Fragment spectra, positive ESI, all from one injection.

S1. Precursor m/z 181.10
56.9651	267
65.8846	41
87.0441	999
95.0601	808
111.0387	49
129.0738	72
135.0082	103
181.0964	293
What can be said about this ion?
Unassigned. Eluted at 639 s.

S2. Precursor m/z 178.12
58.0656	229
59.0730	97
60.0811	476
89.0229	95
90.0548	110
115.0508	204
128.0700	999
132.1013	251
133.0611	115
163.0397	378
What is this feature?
By mass alone: 90.0548 C3H8NO2+, 89.0229 C3H5O3+, 60.0811 C3H10N+, 58.0656 C3H8N+. Eluted at 640 s.

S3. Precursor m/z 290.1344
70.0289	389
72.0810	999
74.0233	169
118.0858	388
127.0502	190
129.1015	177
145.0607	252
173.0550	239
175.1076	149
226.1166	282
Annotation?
By mass alone: 145.0607 C5H9N2O3+, 127.0502 C5H7N2O2+, 118.0858 C5H12NO2+, 74.0233 C2H4NO2+, 72.0810 C4H10N+, 70.0289 C3H4NO+. Eluted at 650 s.

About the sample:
Source: Homo sapiens
Mass spectrometer: Q Exactive
Run details: smoking: NonSmoker; method: pHILIC, Q Exactive, positive mode MS/MS; material: urine; clinical group: resistant hypertension patients; extract: chloroform/methanol/water (1:3:1)
Title: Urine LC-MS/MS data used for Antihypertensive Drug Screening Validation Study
